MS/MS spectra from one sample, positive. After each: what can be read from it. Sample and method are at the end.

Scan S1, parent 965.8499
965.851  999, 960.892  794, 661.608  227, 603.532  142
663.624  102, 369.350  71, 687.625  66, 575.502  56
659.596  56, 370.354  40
Best ion formula, uncertain: C61H114NaO6+. Another ion of the same compound would help confirm this. It comes off at 685 s.

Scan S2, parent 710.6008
367.335  999 [C27H43+], 369.351  961 [C27H45+], 700.623  264, 647.575  164 [C45H75O2+ (loss of CH5NO2)]
365.318  139 [C27H41+], 383.328  86 [C27H43O+], 492.405  71 [C30H54NO4+], 429.374  64 [C29H49O2+]
700.565  59, 370.354  56
Best ion formula, uncertain: C46H80NO4+. It comes off at 585 s.

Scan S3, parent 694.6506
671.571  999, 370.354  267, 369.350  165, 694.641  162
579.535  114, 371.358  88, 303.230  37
Composition C47H84NO2+; not identified further. Much of the strong signal is not assigned to this ion. It comes off at 649 s.

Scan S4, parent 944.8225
944.824  999 [precursor], 909.789  613 [C59H105O6+ (loss of H2O + NH3)], 883.769  251 [C57H103O6+ (loss of C2H7NO)], 605.549  99 [C39H73O4+]
899.765  73 [C57H103O7+ (loss of C2H7N)], 599.502  68 [C39H67O4+], 927.788  61, 615.496  60 [C39H67O5+]
627.533  54 [C41H71O4+], 617.510  51 [C39H69O5+]
Best ion formula, uncertain: C59H110NO7+. It comes off at 584 s.

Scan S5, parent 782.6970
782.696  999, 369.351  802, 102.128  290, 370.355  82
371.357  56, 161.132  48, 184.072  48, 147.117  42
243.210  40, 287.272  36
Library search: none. No formula scored well. By mass alone: 161.132 C12H17+, 147.117 C11H15+, 102.128 C6H16N+. It comes off at 530 s.

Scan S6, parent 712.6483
712.640  999 [precursor], 439.377  519 [C27H51O4+], 686.554  462, 369.350  408 [C27H45+]
551.501  323 [C35H67O4+ (loss of C8H19NO2)], 411.345  65 [C25H47O4+], 495.438  40 [C31H59O4+], 467.407  40 [C29H55O4+]
579.532  39 [C37H71O4+ (loss of C6H15NO2)], 523.470  37 [C33H63O4+ (loss of C10H23NO2)]
Best ion formula, uncertain: C43H86NO6+. It comes off at 574 s.

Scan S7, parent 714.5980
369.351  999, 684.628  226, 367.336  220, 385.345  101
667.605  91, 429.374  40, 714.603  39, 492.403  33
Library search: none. Tentative formulas, best first: C45H80NO5+ (79% of fragment height). It comes off at 606 s.

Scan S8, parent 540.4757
369.351  999 [C27H45+ (loss of C9H17NO2)], 371.358  479, 491.460  357, 540.474  312 [precursor]
161.130  86, 215.179  77 [C16H23+], 147.115  73, 189.160  64
175.148  60 [C13H19+], 261.262  54
Best ion formula, uncertain: C36H62NO2+. It comes off at 552 s.

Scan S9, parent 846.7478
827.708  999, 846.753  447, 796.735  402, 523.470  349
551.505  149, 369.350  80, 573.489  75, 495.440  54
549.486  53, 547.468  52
Composition C53H100NO6+; not identified further. A better scan would help confirm this. It comes off at 624 s.

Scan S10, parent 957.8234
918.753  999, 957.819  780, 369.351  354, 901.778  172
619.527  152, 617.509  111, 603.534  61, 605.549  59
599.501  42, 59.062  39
Best ion formula, uncertain: C59H109N2O7+. Another ion of the same compound would help confirm this. It comes off at 592 s.

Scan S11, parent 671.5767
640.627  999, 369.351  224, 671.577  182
Composition C47H75O2+; not identified further. Much of the strong signal is not assigned to this ion. It comes off at 557 s.

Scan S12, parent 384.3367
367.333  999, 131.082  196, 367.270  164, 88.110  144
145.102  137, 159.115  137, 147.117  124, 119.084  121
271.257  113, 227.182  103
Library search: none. No formula scored well. By mass alone: 147.117 C11H15+. It comes off at 676 s.

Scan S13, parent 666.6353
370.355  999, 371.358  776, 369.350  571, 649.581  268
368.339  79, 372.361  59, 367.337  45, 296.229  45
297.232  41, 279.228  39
Best ion formula, uncertain: C42H84NO4+. The call may need more than this one scan. Much of the strong signal is not assigned to this ion. It comes off at 562 s.

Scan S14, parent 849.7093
575.500  999 [C37H67O4+], 576.504  916, 550.489  556, 549.486  541 [C35H65O4+]
552.504  508, 551.501  481 [C35H67O4+], 578.520  270, 604.537  267 [C39H72O4+•]
577.517  199 [C37H69O4+], 603.534  157 [C39H71O4+]
Best ion formula, uncertain: C52H97O8+. It comes off at 624 s.

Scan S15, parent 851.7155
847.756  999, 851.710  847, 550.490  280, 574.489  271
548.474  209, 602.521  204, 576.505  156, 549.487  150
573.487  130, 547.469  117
Best ion formula, uncertain: C53H96NaO6+. Likely class: Glycerolipids. It comes off at 616 s.

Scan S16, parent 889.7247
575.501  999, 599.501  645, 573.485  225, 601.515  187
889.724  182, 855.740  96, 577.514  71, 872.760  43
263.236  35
Best ion formula, uncertain: C56H98NaO6+. It comes off at 615 s.

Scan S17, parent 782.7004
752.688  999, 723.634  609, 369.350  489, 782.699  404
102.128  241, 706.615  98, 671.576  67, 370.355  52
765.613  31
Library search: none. No formula scored well. Neutral losses: CH2O to 752.688. By mass alone: 102.128 C6H16N+. It comes off at 553 s.

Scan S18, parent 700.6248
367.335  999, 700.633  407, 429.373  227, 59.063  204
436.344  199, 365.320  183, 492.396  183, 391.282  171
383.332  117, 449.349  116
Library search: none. Tentative formulas, best first: C45H82NO4+ (60% of fragment height). It comes off at 585 s.

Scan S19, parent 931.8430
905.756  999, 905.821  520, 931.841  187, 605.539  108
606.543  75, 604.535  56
Best ion formula, uncertain: C58H111N2O6+. Another ion of the same compound would help confirm this. It comes off at 636 s.

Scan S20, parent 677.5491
369.351  999 [C27H45+], 646.645  255, 367.335  201 [C27H43+], 664.589  191
645.559  159, 677.553  140 [precursor], 278.284  87, 647.571  69
370.352  60, 264.268  57
Best ion formula, uncertain: C45H73O4+. It comes off at 547 s.

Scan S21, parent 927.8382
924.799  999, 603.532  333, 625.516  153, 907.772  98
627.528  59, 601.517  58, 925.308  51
Best ion formula, uncertain: C60H111O6+. Much of the strong signal is not assigned to this ion. It comes off at 625 s.

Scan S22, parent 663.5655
369.351  999 [C27H45+], 663.570  959 [precursor], 295.226  292 [C18H31O3+], 576.417  191
495.261  182, 607.391  176, 551.327  127, 562.403  119
277.218  102, 645.559  83 [C45H73O2+ (loss of H2O)]
Best ion formula, uncertain: C45H75O3+. The call may need more than this one scan. It comes off at 696 s.

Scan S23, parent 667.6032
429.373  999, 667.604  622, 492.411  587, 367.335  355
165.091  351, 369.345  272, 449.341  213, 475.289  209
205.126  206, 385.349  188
Best ion formula, uncertain: C45H79O3+. Another ion of the same compound would help confirm this. It comes off at 606 s.

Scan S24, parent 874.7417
839.712  999 [C54H95O6+ (loss of H2O + NH3)], 874.743  710 [precursor], 764.649  661 [C47H88O7+•], 632.634  219 [C42H82NO2+]
599.503  171 [C39H67O4+], 561.487  111 [C36H65O4+], 597.486  79, 557.457  65 [C36H61O4+]
787.601  62, 264.269  48 [C18H34N+]
Best ion formula, uncertain: C54H100NO7+. It comes off at 537 s.

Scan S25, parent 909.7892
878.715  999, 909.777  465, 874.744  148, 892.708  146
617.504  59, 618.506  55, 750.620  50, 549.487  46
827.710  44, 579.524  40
Best ion formula, uncertain: C59H105O6+. It comes off at 530 s.

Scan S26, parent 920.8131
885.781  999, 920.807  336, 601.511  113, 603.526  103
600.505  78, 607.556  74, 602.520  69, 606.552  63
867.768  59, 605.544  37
Best ion formula, uncertain: C57H108NO7+. The selected precursor is its M+2 isotope peak. It comes off at 577 s.

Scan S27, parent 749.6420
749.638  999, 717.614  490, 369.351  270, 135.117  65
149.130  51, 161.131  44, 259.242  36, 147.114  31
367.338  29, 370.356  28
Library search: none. No formula scored well. Neutral losses: CH4O to 717.614. By mass alone: 135.117 C10H15+. It comes off at 621 s.

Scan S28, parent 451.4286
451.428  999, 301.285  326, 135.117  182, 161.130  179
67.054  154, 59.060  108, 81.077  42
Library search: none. No formula scored well. By mass alone: 135.117 C10H15+, 67.054 C5H7+, 59.060 C2H7N2+. It comes off at 554 s.

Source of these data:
Sample origin: Homo sapiens
Run details: material: plasma
Title: Metabolomics Workbench ST000668 - GNPS - Diet manipulation on the lipidome
Accession: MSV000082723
